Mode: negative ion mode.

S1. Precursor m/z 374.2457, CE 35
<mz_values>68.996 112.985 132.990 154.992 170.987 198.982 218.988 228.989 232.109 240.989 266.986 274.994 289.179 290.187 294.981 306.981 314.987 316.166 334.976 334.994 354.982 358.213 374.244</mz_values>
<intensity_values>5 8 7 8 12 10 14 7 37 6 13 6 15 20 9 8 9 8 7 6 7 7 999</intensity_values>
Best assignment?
C21H32N3O3-; most likely C21H33N3O3 as [M-H]-. No structure assigned. Eluted at 471 s.

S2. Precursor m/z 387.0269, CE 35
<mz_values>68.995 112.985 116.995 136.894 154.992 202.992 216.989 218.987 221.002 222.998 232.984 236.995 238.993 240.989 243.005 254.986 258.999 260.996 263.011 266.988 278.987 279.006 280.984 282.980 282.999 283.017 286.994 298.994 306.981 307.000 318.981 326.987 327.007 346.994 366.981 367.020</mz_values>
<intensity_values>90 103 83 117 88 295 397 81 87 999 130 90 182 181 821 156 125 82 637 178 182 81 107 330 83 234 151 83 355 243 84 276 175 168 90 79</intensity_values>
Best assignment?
Ranked ion formulas (unconfirmed): C15H10F3N2O5S-, score 0.14. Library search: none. Eluted at 471 s.

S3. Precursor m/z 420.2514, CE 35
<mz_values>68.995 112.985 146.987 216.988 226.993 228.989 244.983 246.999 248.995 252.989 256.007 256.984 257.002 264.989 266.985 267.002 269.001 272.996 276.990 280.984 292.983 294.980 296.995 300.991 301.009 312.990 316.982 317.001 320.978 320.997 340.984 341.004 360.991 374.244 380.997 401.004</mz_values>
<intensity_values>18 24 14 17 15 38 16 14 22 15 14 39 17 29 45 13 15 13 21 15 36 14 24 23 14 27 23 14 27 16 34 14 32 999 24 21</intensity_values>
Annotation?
Best ion formula, uncertain: C22H34N3O5-. Likely class: Benzene and substituted derivatives. This ion alone may not settle the call. (p = 0.86). Eluted at 472 s.
Assigned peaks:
- 374.244: C21H32N3O3-

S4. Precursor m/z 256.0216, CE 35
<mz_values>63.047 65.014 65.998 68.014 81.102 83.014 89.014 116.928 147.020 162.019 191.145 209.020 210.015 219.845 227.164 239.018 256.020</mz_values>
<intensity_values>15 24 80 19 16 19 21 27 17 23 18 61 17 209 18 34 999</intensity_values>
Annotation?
Ion formula C8H6N3O7-; adduct and structure open. Eluted at 474 s.

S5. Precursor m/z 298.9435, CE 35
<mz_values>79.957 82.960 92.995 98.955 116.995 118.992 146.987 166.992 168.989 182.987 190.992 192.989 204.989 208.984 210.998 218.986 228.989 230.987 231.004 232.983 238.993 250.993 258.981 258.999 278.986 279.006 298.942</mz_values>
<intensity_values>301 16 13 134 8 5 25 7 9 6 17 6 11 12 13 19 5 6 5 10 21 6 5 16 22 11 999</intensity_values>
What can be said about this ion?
Likely inorganic or metal-containing ion. (p = 0.80). Eluted at 475 s.

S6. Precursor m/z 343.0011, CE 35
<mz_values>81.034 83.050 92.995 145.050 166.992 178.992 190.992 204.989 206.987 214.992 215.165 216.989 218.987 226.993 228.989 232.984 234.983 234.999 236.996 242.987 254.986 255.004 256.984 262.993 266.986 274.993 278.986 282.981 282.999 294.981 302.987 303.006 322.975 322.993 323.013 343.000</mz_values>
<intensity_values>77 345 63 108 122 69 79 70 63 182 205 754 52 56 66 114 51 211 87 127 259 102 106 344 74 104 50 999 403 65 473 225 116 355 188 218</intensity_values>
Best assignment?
Likely metal adduct ion. (p = 0.70) The spectrum may be mixed. Eluted at 477 s.

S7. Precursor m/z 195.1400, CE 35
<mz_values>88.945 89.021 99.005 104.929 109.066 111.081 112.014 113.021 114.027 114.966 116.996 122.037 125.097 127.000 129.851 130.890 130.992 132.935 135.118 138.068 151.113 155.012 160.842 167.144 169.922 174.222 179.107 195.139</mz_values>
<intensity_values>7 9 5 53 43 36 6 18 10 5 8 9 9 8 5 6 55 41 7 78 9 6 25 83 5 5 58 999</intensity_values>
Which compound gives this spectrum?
Best ion formula, uncertain: C12H19O2-. (p = 0.90). Eluted at 481 s.
Assigned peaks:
- 109.066: C7H9O-
- 111.081: C7H11O-
- 125.097: C8H13O-
- 135.118: C10H15-
- 138.068: C8H10O2-•
- 151.113: C10H15O-
- 167.144: C11H19O-
- 179.107: C11H15O2-
- 195.139: precursor

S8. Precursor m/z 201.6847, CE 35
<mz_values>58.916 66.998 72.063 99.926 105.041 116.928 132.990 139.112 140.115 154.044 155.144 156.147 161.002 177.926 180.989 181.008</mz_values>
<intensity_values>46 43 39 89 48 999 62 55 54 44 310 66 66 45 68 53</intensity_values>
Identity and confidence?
Likely inorganic or metal-containing ion. (p = 0.80) The spectrum may be mixed. Eluted at 490 s.

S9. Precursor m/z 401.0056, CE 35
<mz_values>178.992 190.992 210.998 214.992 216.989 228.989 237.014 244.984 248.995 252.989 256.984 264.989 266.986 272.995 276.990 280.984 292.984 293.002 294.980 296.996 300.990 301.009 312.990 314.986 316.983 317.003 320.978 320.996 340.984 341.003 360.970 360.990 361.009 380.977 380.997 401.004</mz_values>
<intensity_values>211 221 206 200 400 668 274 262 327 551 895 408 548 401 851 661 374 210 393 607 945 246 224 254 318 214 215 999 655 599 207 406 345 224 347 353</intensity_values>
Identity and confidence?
Precursor loses HF to 380.997, C2H4O2 to 340.984. Formula: undetermined. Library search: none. The spectrum may be mixed. Eluted at 491 s.

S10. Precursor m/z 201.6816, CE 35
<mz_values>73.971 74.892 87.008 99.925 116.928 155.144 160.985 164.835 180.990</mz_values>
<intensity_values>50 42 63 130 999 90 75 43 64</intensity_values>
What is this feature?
Likely inorganic or metal-containing ion. (p = 0.80) The spectrum may be mixed. Eluted at 494 s.

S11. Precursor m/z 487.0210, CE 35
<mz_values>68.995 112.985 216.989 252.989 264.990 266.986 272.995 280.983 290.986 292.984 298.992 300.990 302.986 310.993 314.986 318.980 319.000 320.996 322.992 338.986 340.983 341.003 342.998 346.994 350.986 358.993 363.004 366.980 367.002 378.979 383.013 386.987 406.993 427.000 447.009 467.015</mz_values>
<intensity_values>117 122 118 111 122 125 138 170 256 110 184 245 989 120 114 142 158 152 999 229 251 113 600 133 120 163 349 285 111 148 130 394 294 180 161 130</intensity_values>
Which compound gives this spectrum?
Likely metal adduct ion. (p = 0.50). Eluted at 500 s.

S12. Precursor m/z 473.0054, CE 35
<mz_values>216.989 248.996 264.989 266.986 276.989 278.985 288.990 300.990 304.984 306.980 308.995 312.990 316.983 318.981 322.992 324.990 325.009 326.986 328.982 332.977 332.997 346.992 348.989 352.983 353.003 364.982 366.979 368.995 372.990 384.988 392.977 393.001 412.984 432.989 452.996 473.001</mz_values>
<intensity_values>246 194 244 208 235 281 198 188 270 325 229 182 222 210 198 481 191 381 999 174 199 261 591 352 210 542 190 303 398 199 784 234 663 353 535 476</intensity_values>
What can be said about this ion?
Likely metal adduct ion. (p = 0.74) The spectrum may be mixed. Eluted at 504 s.

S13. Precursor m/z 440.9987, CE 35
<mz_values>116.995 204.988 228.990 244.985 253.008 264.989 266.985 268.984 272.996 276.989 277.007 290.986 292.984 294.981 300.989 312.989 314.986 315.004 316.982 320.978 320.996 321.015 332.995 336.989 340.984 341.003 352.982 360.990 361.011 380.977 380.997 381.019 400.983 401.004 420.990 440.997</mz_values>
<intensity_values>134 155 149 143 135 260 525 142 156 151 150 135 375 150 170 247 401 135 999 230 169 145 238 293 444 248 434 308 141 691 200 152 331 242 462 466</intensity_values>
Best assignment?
Precursor loses HF to 420.990, C2H4O2 to 380.977. Formula: undetermined. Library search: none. Eluted at 505 s.

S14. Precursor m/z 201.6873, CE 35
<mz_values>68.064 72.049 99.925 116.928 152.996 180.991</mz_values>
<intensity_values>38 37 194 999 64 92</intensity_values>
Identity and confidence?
Likely inorganic or metal-containing ion. (p = 0.80) The spectrum may be mixed. Eluted at 513 s.

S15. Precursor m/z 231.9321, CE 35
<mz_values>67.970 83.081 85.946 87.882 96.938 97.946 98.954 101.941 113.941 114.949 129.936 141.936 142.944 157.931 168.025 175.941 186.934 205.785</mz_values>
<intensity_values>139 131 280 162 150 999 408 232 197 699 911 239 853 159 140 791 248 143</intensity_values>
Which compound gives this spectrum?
Likely inorganic or metal-containing ion. (p = 0.80). Eluted at 514 s.

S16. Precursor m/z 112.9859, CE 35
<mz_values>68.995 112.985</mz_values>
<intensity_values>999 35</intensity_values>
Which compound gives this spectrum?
Tentatively Trifluoroacetic acid, O=C(O)C(F)(F)F (C2HF3O2, [M-H]-). Likely class: Carboxylic acids and derivatives. A better scan would help confirm this. (p = 0.55). Eluted at 517 s.
Assigned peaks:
- 68.995: CF3-
- 112.985: precursor
Structure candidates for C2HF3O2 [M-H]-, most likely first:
- Trifluoroacetic acid, O=C(O)C(F)(F)F 0.55
- 2,2-difluoro-2-hydroxyacetyl fluoride, O=C(F)C(O)(F)F 0.09
- 3,3,4-trifluorodioxetane, FC1OOC1(F)F 0.03
- other 0.33

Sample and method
Sample origin: Homo sapiens
Instrument: Thermo Orbitrap Fusion Lumos Tribrid
Material: pre-infusion CD19 CAR-T cells
Method: reversed-phase negative mode
Clinical group: leukemia
Sample: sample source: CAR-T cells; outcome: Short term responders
Project: Immunometabolic determinants of long-term response in preinfusion CAR-T cells of the leukemia patients receiving CD19 CAR T cell therapy
